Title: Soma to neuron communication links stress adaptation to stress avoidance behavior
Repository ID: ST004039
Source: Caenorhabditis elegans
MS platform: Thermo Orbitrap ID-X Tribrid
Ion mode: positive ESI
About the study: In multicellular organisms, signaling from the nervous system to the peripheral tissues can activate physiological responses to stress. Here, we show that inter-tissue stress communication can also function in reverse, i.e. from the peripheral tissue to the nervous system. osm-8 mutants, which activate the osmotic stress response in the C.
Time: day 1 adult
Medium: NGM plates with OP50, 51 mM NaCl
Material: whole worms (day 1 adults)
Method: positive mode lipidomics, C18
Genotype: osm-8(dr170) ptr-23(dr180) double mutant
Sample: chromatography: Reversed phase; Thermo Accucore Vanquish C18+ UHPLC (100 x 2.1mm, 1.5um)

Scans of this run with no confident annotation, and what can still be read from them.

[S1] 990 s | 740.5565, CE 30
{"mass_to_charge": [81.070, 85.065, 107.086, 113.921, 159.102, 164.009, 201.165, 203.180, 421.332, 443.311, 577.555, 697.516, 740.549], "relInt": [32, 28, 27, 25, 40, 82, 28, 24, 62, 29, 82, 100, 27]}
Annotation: The ion is C40H80NNaO7P+. Likely class: Glycerophospholipids. The spectrum may be mixed.
Annotated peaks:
- 81.070: C6H9+
- 85.065: C5H9O+
- 107.086: C8H11+
- 159.102: C8H15O3+
- 164.009: C2H8NNaO4P+
- 203.180: C15H23+
- 577.555: C38H73O3+
- 740.549: C40H80NNaO7P+ precursor

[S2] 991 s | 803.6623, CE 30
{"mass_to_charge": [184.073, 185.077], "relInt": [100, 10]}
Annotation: Ion formula probably C45H92N2O7P+. The spectrum may be mixed.
Annotated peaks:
- 184.073: C5H15NO4P+

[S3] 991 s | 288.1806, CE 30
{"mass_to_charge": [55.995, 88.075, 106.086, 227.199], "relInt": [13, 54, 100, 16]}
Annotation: Ion formula probably C14H26NO5+. Another ion of the same compound would help confirm this. The spectrum may be mixed.
Annotated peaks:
- 88.075: C4H10NO+
- 106.086: C4H12NO2+

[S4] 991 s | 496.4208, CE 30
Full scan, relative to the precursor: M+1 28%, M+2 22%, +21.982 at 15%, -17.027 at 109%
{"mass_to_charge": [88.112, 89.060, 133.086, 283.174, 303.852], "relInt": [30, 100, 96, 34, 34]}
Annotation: Ion formula probably C26H58NO7+.
Annotated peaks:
- 283.174: C12H27O7+

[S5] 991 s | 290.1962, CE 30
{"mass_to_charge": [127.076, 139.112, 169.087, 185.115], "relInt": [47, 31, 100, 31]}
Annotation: Ion formula probably C14H28NO5+. This spectrum alone may not be enough to confirm it. Much of the strong signal is not assigned to this ion. The spectrum may be mixed.

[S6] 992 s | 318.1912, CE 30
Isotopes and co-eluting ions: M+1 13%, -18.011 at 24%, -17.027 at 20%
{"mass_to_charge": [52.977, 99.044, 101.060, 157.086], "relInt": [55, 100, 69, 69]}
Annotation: The ion is C15H28NO6+. A better scan would help confirm this.
Ranked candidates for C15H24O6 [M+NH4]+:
- 0.10 C=CC(=O)OCCOCC(C)(C)COCCOC(=O)C=C
- 0.90 none of these
Annotated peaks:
- 99.044: C5H7O2+
- 101.060: C5H9O2+
- 157.086: C8H13O3+

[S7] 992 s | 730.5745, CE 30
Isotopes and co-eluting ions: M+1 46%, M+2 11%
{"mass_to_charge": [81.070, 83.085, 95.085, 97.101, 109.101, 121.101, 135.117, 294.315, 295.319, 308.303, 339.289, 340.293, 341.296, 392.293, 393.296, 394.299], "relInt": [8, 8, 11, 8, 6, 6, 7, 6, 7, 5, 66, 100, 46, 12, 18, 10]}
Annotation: The ion is C41H81NO7P+. Likely class: Glycerophospholipids.
Annotated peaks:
- 81.070: C6H9+
- 83.085: C6H11+
- 95.085: C7H11+
- 97.101: C7H13+
- 109.101: C8H13+
- 121.101: C9H13+
- 135.117: C10H15+
- 294.315: C20H40N+
- 339.289: C21H39O3+
- 392.293: C20H43NO4P+

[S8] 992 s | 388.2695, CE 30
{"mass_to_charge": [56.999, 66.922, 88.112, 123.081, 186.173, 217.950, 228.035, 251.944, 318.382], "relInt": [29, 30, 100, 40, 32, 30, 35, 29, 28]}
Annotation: Ion formula probably C20H38NO6+. Another ion of the same compound would help confirm this. Much of the strong signal is not assigned to this ion. The spectrum may be mixed.

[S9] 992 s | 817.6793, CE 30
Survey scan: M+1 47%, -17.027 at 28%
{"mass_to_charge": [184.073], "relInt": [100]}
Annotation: Ion formula probably C46H94N2O7P+. Another ion of the same compound would help confirm this.
Annotated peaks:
- 184.073: C5H15NO4P+

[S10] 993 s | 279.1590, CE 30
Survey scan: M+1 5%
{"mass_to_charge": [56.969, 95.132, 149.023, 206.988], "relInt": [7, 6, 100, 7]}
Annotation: Ion formula probably C16H23O4+. Likely class: Benzene and substituted derivatives.
Ranked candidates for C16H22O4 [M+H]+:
- 0.26 Dibutyl phthalate, CCCCOC(=O)c1ccccc1C(=O)OCCCC
- 0.04 Octyl hydrogen phthalate, CCCCCCCCOC(=O)c1ccccc1C(=O)O
- 0.04 Diisobutyl phthalate, CC(C)COC(=O)c1ccccc1C(=O)OCC(C)C
- 0.03 MEHP, CCCCC(CC)COC(=O)c1ccccc1C(=O)O
- 0.63 none of these
Annotated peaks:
- 149.023: C8H5O3+

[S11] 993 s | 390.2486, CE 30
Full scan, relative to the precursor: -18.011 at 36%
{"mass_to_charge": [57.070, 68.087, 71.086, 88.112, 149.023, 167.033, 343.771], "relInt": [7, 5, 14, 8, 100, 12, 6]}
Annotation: By mass alone: 167.033 C8H7O4+, 88.112 C5H14N+, 71.086 C5H11+, 57.070 C4H9+.

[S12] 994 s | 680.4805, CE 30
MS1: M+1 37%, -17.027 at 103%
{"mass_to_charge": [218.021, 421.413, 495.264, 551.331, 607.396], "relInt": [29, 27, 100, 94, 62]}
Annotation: Ion formula probably C42H67NO4P+. A better scan would help confirm this.

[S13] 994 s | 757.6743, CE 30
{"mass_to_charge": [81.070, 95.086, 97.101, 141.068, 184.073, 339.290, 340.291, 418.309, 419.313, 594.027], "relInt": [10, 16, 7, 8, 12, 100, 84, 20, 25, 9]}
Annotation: Likely siloxane background ion. A better scan would help confirm this. The spectrum may be mixed.

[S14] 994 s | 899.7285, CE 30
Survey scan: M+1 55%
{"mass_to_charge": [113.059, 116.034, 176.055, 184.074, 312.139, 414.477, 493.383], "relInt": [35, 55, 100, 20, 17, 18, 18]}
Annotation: By mass alone: 116.034 C4H6NO3+, 113.059 C6H9O2+.

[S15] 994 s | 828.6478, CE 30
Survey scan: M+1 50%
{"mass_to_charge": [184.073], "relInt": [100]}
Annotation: C47H91NO8P+; most likely C47H90NO8P as [M+H]+. No structure assigned.
Annotated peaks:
- 184.073: C5H15NO4P+

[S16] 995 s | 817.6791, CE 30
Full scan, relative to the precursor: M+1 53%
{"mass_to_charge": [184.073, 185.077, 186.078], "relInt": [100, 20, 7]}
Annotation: Ion formula probably C46H94N2O7P+. Another ion of the same compound would help confirm this.
Annotated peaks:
- 184.073: C5H15NO4P+

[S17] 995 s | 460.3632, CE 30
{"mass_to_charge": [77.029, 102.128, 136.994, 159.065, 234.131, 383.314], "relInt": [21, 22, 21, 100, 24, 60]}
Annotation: Ion formula probably C25H50NO6+. The spectrum may be mixed.
Annotated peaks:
- 159.065: C7H11O4+
- 383.314: C23H43O4+ (C2H7NO2 lost)

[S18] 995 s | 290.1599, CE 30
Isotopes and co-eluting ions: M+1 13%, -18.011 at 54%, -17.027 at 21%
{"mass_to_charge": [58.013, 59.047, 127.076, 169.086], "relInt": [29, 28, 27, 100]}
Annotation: C13H24NO6+; most likely C13H20O6 as [M+NH4]+. No structure assigned. A better scan would help confirm this.
Annotated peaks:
- 127.076: C7H11O2+
- 169.086: C9H13O3+

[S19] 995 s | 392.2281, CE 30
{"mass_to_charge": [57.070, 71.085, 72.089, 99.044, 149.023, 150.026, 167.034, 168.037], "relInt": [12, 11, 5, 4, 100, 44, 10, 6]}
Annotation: Ion formula probably C18H34NO8+. This spectrum alone may not be enough to confirm it. The spectrum may be mixed.
Annotated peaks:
- 57.070: C4H9+
- 71.085: C5H11+
- 99.044: C5H7O2+
- 149.023: C8H5O3+
- 167.034: C8H7O4+

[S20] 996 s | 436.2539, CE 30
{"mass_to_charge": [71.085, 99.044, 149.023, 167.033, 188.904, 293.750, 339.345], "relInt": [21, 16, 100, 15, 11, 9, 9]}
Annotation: By mass alone: 99.044 C5H7O2+, 71.085 C5H11+. The spectrum may be mixed.

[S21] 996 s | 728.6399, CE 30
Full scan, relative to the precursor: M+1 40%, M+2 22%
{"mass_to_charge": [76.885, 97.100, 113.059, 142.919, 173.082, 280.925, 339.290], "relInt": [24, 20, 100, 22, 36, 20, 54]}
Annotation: Ion formula probably C43H86NO7+. A better scan would help confirm this.
Annotated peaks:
- 113.059: C6H9O2+
- 339.290: C21H39O3+

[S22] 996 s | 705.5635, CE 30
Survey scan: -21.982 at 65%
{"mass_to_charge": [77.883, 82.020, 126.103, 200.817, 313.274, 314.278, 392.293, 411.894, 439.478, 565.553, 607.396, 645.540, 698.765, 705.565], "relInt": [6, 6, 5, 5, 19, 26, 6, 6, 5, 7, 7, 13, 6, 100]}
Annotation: Ion formula probably C39H79NO7P+. The selected precursor is its M+1 isotope peak.

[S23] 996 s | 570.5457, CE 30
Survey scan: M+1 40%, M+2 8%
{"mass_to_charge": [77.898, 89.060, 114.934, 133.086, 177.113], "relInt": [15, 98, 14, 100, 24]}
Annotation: Ion formula probably C35H72NO4+. A better scan would help confirm this.

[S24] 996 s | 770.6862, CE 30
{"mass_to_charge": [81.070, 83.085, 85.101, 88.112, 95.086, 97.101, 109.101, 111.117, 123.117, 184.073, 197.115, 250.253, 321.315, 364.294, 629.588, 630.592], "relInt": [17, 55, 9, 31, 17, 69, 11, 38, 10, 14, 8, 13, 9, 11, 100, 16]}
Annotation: By mass alone: 123.117 C9H15+, 111.117 C8H15+, 109.101 C8H13+, 97.101 C7H13+, 95.086 C7H11+, 88.112 C5H14N+, 85.101 C6H13+, 83.085 C6H11+, 81.070 C6H9+. The spectrum may be mixed.

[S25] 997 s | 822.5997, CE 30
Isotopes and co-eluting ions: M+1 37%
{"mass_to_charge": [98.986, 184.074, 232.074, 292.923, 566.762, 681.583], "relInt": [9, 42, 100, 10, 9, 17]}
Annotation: Ion formula probably C47H85NO8P+. A better scan would help confirm this.
Annotated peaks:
- 232.074: C9H15NO4P+
